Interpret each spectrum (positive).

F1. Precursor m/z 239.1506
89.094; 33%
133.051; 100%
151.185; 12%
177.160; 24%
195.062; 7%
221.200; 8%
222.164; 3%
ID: Tentative composition C10H23O6+. This scan alone may not settle the call. Much of the strong signal is not assigned to this ion. Retention time: 159 s.

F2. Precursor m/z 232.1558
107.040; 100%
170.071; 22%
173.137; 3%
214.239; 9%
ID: Tentative composition C11H22NO4+. Much of the strong signal is not assigned to this ion. Retention time: 185 s.

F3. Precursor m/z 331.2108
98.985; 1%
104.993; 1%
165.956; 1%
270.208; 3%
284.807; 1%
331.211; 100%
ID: Tentative composition C15H32NaO6+. This ion alone may not settle the call. Retention time: 178 s.

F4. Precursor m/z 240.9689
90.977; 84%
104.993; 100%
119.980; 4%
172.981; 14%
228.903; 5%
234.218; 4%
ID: Probably not a sample metabolite as such: salt cluster ion, C4H5O6Na4+. Retention time: 167 s.

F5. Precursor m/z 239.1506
104.889; 5%
133.087; 100% <C6H13O3+>
151.098; 10%
177.115; 14%
178.085; 10%
195.125; 12%
208.136; 6%
239.151; 28% <C10H23O6+ (precursor)>
ID: [M+H]+ of C10H22O6; a weak lead is pentaethylene glycol, OCCOCCOCCOCCOCCO or something close to it. This scan alone may not settle the call. Retention time: 158 s.
Candidates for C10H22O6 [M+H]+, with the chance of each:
  pentaethylene glycol, OCCOCCOCCOCCOCCO (0.27)
  not listed (0.73)

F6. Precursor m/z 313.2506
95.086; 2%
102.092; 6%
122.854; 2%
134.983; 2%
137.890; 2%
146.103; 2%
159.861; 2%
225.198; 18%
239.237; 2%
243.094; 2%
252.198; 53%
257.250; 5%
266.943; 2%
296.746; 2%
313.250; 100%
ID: Formula candidates: C17H33N2O3+ 0.63. If right, neutral C17H32N2O3, [M+H]+. Assuming C17H33N2O3+: fragments: 257.250 C16H33O2+, 252.198 C15H26NO2+, 225.198 C13H25N2O+, 102.092 C5H12NO+. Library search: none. Retention time: 193 s.

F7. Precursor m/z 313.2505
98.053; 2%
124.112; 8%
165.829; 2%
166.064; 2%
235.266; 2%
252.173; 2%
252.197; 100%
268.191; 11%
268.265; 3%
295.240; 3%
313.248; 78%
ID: Formula candidates: C17H33N2O3+ 0.86. If right, neutral C17H32N2O3, [M+H]+. Assuming C17H33N2O3+: peaks explained: 252.197 C15H26NO2+, 124.112 C8H14N+. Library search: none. Retention time: 180 s.

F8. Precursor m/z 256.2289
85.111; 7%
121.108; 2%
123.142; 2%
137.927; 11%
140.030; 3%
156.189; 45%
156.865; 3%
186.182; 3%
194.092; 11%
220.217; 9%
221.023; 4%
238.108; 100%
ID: Composition C15H30NO2+; not identified further. This scan alone may not settle the call. Much of the strong signal is not assigned to this ion. Retention time: 183 s.

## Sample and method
Organism or sample type: Homo sapiens
Mass spectrometer: LTQ Orbitrap Velos
Study design: Lipidomics of human HEK293T cells to see how SARS-CoV-2 changes host lipids. Cells were either infected with SARS-CoV-2 or mock-infected, or transfected with individual viral proteins or an empty vector control.
Strain: HEK293T
Time: 48 h
Treatment: viral protein NSP4 plasmid
Material: cells
Project: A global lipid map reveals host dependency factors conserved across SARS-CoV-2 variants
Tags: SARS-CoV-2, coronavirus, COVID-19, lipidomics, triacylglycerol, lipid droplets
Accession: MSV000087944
